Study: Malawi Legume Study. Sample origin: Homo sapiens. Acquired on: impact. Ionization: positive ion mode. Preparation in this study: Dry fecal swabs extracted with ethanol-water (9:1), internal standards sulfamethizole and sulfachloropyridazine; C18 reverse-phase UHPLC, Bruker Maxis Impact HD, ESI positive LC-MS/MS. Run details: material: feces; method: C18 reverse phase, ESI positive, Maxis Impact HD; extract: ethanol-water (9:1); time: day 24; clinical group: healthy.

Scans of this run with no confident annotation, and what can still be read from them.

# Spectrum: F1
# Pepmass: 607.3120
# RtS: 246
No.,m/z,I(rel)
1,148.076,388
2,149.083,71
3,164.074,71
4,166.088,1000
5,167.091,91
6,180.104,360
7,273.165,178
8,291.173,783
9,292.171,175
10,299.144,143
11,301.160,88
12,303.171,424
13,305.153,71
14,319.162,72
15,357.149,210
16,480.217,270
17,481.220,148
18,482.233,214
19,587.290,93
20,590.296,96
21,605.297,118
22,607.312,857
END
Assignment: Likely formula C33H42N4O7 ([M+H]+, ion C33H43N4O7+). Likely class: Tetrapyrroles and derivatives.
Peak assignments: 607.312: C33H43N4O7+ precursor; 482.233: C31H32NO4+; 481.220: C28H33O7+; 357.149: C24H21O3+; 319.162: C12H23N4O6+; 305.153: C21H21O2+; 303.171: C17H23N2O3+; 301.160: C22H21O+; 299.144: C22H19O+; 292.171: C20H22NO+; 273.165: C21H21+; 166.088: C9H12NO2+; 149.083: C7H9N4+; 148.076: C9H10NO+

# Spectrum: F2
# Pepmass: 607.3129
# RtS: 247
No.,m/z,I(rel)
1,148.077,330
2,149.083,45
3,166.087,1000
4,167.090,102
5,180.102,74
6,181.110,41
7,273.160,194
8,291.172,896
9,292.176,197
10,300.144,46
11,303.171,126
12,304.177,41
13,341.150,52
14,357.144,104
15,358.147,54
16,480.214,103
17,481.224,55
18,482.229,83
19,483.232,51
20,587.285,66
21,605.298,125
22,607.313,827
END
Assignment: Best ion formula, uncertain: C33H43N4O7+. Likely class: Tetrapyrroles and derivatives.
Peak assignments: 607.313: C33H43N4O7+ precursor; 483.232: C30H31N2O4+; 482.229: C26H32N3O6+; 481.224: C28H33O7+; 358.147: C23H20NO3+; 357.144: C19H21N2O5+; 341.150: C19H21N2O4+; 303.171: C17H23N2O3+; 300.144: C14H22NO6+; 291.172: C16H23N2O3+; 273.160: C16H21N2O2+; 180.102: C10H14NO2+; 166.087: C9H12NO2+; 148.077: C9H10NO+

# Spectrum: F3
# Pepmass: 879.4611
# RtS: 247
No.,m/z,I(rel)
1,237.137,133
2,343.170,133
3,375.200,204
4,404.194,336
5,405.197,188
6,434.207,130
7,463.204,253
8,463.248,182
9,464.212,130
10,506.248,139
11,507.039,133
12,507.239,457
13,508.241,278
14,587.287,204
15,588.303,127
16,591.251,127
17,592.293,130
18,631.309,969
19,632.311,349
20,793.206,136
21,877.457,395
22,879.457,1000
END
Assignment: The ion is C42H71O19+. This scan alone may not settle the call.

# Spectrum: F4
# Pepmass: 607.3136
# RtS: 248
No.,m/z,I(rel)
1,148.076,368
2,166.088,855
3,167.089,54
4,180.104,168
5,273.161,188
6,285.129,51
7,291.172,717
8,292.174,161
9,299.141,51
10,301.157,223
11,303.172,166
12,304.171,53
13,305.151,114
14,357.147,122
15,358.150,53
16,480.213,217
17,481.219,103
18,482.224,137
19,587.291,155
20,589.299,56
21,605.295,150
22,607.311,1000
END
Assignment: Best ion formula, uncertain: C33H43N4O7+. Likely class: Tetrapyrroles and derivatives.
Peak assignments: 607.311: C33H43N4O7+ precursor; 589.299: C33H41N4O6+ (loss of H2O); 305.151: C16H21N2O4+; 304.171: C21H22NO+; 291.172: C16H23N2O3+; 285.129: C21H17O+; 273.161: C16H21N2O2+; 166.088: C9H12NO2+; 148.076: C9H10NO+

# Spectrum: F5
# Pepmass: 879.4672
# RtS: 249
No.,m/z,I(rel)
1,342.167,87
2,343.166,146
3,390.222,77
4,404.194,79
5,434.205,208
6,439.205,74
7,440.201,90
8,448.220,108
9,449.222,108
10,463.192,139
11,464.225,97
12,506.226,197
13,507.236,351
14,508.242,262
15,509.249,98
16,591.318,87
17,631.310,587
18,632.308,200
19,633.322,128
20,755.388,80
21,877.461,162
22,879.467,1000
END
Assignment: Best ion formula, uncertain: C42H71O19+. This scan alone may not settle the call.

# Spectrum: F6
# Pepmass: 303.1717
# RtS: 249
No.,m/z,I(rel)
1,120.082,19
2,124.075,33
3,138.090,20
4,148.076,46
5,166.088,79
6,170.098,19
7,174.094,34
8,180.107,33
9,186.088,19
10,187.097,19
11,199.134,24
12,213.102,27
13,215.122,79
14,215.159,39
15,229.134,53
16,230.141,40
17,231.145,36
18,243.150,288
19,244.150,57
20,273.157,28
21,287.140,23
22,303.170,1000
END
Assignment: [M+H]+ of C17H22N2O3; a weak lead is CCC1=C(C)C(=O)NC1=Cc1[nH]c(C)c(CCC(=O)O)c1C or something close to it. This scan alone may not settle the call.
Structure candidates for C17H22N2O3 [M+H]+, most likely first: CCC1=C(C)C(=O)NC1=Cc1[nH]c(C)c(CCC(=O)O)c1C (0.21); CCC1=C(CC)C(=Cc2[nH]cc(CCC(=O)O)c2C)NC1=O (0.08); CCC1=C(C)C(=O)NC1=Cc1cc(C)c(CCCC(=O)O)[nH]1 (0.06); CCC1=C(C)C(=Cc2[nH]cc(CCC(=O)OC)c2C)NC1=O (0.05); CCC1=C(C)C(=O)NC1=Cc1[nH]cc(CCC(=O)OC)c1C (0.03); something else (0.57)
Peak assignments: 303.170: C17H23N2O3+ precursor; 287.140: C16H19N2O3+ (loss of CH4); 243.150: C15H19N2O+ (loss of C2H4O2); 229.134: C14H17N2O+ (loss of C3H6O2); 213.102: C13H13N2O+ (loss of C4H10O2); 199.134: C11H19O3+; 148.076: C9H10NO+; 138.090: C8H12NO+; 124.075: C7H10NO+

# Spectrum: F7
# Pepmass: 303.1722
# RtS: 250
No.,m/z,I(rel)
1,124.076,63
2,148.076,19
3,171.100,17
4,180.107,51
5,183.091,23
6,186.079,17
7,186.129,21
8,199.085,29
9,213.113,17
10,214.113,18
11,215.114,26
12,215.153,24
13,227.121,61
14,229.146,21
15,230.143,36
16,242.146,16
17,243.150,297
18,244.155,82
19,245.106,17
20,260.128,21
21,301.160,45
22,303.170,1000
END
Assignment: [M+H]+ of C17H22N2O3; a weak lead is CCC1=C(C)C(=O)NC1=Cc1[nH]c(C)c(CCC(=O)O)c1C or something close to it. This scan alone may not settle the call.
Structure candidates for C17H22N2O3 [M+H]+, most likely first: CCC1=C(C)C(=O)NC1=Cc1[nH]c(C)c(CCC(=O)O)c1C (0.21); CCC1=C(CC)C(=Cc2[nH]cc(CCC(=O)O)c2C)NC1=O (0.08); CCC1=C(C)C(=O)NC1=Cc1cc(C)c(CCCC(=O)O)[nH]1 (0.06); CCC1=C(C)C(=Cc2[nH]cc(CCC(=O)OC)c2C)NC1=O (0.05); CCC1=C(C)C(=O)NC1=Cc1[nH]cc(CCC(=O)OC)c1C (0.03); something else (0.57)
Peak assignments: 303.170: C17H23N2O3+ precursor; 260.128: C15H18NO3+ (loss of C2H5N); 243.150: C15H19N2O+ (loss of C2H4O2); 186.129: C13H16N+; 183.091: C12H11N2+; 148.076: C9H10NO+; 124.076: C7H10NO+

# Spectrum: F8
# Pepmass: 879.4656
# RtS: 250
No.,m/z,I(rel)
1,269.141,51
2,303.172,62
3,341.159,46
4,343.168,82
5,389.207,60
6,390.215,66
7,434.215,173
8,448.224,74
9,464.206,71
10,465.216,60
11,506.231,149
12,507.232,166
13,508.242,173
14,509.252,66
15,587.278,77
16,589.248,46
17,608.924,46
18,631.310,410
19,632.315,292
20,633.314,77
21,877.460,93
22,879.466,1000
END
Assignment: Best ion formula, uncertain: C42H71O19+. This scan alone may not settle the call.

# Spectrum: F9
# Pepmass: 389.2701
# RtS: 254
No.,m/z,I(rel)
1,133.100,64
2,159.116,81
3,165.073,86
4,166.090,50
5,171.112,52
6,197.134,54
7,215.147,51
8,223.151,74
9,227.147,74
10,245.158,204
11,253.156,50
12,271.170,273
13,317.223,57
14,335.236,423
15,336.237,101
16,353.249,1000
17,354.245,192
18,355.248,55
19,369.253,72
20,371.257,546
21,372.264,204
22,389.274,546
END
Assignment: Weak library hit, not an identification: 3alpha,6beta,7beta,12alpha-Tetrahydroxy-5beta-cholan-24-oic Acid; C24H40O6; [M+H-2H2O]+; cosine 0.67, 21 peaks. Tentative formulas, best first: C24H37O4+ (score 0.91, explains 54%). Under C24H37O4+: peaks explained: 371.257 C24H35O3+, 353.249 C24H33O2+, 335.236 C24H31O+, 271.170 C18H23O2+, 197.134 C15H17+, 159.116 C12H15+, 133.100 C10H13+. Mass differences fit H2O to 371.257, 2 H2O to 353.249, 3 H2O to 335.236.

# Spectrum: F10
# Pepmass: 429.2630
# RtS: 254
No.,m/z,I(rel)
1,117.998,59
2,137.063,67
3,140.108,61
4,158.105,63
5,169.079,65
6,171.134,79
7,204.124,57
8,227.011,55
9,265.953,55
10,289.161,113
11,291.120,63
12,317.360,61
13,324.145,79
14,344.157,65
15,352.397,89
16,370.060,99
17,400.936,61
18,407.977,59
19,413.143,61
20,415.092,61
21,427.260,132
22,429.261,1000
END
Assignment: Best ion formula, uncertain: C24H38NaO5+. This scan alone may not settle the call.

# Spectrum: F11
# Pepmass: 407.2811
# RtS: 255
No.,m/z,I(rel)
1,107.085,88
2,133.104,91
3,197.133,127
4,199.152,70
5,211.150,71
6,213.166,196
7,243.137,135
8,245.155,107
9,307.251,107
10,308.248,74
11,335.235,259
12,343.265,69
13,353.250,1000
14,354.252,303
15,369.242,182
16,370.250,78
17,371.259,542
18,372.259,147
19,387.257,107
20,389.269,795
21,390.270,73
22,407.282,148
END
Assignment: Tentatively 3-alpha-7-beta-12-keto, CC(CCC(=O)O)C1CCC2C3C(O)CC4CC(O)CCC4(C)C3CC(=O)C12C (C24H38O5, [M+H]+). Likely class: Steroids and steroid derivatives.
Structure candidates for C24H38O5 [M+H]+, most likely first: 3-alpha-7-beta-12-keto, CC(CCC(=O)O)C1CCC2C3C(O)CC4CC(O)CCC4(C)C3CC(=O)C12C (0.56); 3alpha,12beta-Dihydroxy-11-oxo-5beta-cholan-24-oic Acid, CC(CCC(=O)O)C1CCC2C3CCC4CC(O)CCC4(C)C3C(=O)C(O)C12C (0.05); CC(CCC(=O)O)C1CC(=O)C2C3CCC4CC(O)CCC4(C)C3CC(O)C12C (0.04); something else (0.35)
Peak assignments: 407.282: C24H39O5+ precursor; 389.269: C24H37O4+ (loss of H2O); 371.259: C24H35O3+ (loss of 2 H2O); 353.250: C24H33O2+ (loss of 3 H2O); 343.265: C23H35O2+ (loss of CH2O2 + H2O); 335.235: C24H31O+ (loss of H8O4); 245.155: C16H21O2+; 211.150: C16H19+; 197.133: C15H17+; 107.085: C8H11+

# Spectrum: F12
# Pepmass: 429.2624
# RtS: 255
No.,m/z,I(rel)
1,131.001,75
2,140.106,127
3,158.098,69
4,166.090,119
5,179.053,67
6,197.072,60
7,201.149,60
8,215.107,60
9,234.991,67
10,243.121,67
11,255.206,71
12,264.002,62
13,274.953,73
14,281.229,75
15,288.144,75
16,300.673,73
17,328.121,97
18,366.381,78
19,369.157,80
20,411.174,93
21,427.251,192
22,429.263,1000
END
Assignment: Best ion formula, uncertain: C24H38NaO5+. This scan alone may not settle the call.

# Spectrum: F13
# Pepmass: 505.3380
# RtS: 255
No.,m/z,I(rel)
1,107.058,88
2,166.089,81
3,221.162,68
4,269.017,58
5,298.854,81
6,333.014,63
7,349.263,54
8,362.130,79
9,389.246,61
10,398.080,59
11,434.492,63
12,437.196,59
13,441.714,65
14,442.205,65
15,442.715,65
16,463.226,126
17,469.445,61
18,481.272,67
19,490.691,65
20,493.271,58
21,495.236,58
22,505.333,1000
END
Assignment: Best ion formula, uncertain: C24H50NaO9+. Another ion of the same compound would help confirm this.

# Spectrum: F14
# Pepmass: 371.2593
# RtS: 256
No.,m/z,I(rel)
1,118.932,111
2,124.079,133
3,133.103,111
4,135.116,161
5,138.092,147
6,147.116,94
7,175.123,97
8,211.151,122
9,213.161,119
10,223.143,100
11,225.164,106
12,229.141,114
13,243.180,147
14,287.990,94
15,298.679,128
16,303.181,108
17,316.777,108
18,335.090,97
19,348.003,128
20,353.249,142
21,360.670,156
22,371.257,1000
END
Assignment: Best ion formula, uncertain: C24H35O3+. May be an in-source fragment. Some main peaks are unassigned, so the spectrum may be mixed.

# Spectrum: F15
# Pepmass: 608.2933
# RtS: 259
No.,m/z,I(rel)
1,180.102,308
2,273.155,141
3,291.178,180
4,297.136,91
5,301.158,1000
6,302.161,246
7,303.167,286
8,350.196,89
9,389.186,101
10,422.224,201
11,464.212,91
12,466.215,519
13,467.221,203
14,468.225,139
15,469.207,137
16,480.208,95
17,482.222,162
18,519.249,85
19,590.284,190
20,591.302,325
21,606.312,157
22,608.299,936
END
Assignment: Likely terdecamycin, CC(=O)C(=O)NC1C=C(C)C=CC(OC(=O)N2CCN(C)CC2)CC=C(C)C=CC(O)CC2OC(=O)C1(C)C(=O)C2C (C31H43N3O8, [M+Na]+).
Structure candidates for C31H43N3O8 [M+Na]+, most likely first: terdecamycin, CC(=O)C(=O)NC1C=C(C)C=CC(OC(=O)N2CCN(C)CC2)CC=C(C)C=CC(O)CC2OC(=O)C1(C)C(=O)C2C (0.71); something else (0.29)
Peak assignments: 608.299: C31H43N3NaO8+ precursor; 590.284: C31H41N3NaO7+ (loss of H2O); 480.208: C24H31N3NaO6+; 303.167: C15H24N2NaO3+; 297.136: C19H18N2Na+; 180.102: C10H14NO2+

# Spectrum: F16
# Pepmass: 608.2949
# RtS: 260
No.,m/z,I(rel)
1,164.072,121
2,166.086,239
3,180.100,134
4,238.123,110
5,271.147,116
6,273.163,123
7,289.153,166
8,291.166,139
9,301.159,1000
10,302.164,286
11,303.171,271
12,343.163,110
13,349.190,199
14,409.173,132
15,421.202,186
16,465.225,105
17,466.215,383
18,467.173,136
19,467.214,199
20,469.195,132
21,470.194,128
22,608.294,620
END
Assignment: Best ion formula, uncertain: C32H39N7NaO4+.
Peak assignments: 608.294: C32H39N7NaO4+ precursor; 467.214: C25H28N6NaO2+; 238.123: C16H16NO+; 166.086: C9H12NO2+; 164.072: C9H10NO2+

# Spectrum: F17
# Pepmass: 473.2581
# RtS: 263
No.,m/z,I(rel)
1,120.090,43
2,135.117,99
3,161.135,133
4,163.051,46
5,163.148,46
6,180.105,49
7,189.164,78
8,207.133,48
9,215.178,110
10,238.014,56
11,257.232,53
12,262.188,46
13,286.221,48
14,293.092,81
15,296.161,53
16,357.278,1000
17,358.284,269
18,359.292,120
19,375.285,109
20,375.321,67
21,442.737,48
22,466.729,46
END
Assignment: Likely formula C24H40O7S ([M+H]+, ion C24H41O7S+). Some main peaks are unassigned, so the spectrum may be mixed.

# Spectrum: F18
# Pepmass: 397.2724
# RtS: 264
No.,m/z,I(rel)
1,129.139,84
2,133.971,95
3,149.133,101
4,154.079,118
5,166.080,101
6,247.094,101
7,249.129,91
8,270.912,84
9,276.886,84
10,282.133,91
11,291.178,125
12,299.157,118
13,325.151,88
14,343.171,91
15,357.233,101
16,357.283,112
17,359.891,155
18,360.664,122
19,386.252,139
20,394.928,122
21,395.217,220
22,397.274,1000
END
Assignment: The ion is C24H38NaO3+. Another ion of the same compound would help confirm this.

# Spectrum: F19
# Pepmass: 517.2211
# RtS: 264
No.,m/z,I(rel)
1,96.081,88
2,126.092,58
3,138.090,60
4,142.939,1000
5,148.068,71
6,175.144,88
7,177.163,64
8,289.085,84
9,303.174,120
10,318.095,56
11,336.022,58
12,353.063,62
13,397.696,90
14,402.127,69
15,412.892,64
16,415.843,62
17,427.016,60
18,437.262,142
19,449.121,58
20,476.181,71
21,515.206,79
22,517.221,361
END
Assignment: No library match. No formula scored well. Mass differences fit SO3 to 437.262. By mass alone: 96.081 C6H10N+.

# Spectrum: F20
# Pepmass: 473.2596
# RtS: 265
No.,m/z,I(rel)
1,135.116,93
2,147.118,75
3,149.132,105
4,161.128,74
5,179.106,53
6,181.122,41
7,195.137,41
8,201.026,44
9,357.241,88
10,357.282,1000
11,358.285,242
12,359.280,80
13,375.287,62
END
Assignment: Likely Ursodeoxycholic acid 3-sulfate, CC(CCC(=O)O)C1CCC2C3C(O)CC4CC(OS(=O)(=O)O)CCC4(C)C3CCC12C or a close isomer (C24H40O7S, [M+H]+). Likely class: Steroids and steroid derivatives.
Structure candidates for C24H40O7S [M+H]+, most likely first: Ursodeoxycholic acid 3-sulfate, CC(CCC(=O)O)C1CCC2C3C(O)CC4CC(OS(=O)(=O)O)CCC4(C)C3CCC12C (0.17); Chenodeoxycholic acid sulfate, CC(CCC(=O)O)C1CCC2C3C(OS(=O)(=O)O)CC4CC(O)CCC4(C)C3CCC12C (0.08); deoxycholic acid 12-sulfate, CC(CCC(=O)O)C1CCC2C3CCC4CC(O)CCC4(C)C3CC(OS(=O)(=O)O)C12C (0.04); something else (0.71)
Peak assignments: 375.287: C24H39O3+ (loss of H2O4S); 359.280: C20H39O5+; 357.282: C21H41O2S+; 357.241: C23H33O3+; 195.137: C12H19O2+; 181.122: C11H17O2+; 179.106: C11H15O2+; 149.132: C11H17+; 147.118: C11H15+; 135.116: C10H15+

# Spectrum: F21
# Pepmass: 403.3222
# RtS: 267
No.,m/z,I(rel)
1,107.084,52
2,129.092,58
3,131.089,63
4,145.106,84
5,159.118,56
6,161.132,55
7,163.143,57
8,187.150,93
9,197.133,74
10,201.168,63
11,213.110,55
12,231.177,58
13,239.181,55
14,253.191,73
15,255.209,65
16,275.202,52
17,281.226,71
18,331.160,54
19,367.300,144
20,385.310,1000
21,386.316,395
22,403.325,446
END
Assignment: The ion is C26H43O3+. This scan alone may not settle the call.
Peak assignments: 403.325: C26H43O3+ precursor; 385.310: C26H41O2+ (loss of H2O); 367.300: C26H39O+ (loss of 2 H2O); 275.202: C18H27O2+; 197.133: C15H17+; 161.132: C12H17+; 159.118: C12H15+; 129.092: C7H13O2+

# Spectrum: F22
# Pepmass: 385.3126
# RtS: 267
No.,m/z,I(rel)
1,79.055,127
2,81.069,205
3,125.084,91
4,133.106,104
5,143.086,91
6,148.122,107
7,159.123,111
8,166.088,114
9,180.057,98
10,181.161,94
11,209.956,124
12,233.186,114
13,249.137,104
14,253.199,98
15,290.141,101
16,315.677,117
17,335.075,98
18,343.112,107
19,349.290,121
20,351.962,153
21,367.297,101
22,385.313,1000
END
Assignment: Best ion formula, uncertain: C26H41O2+. This scan alone may not settle the call.
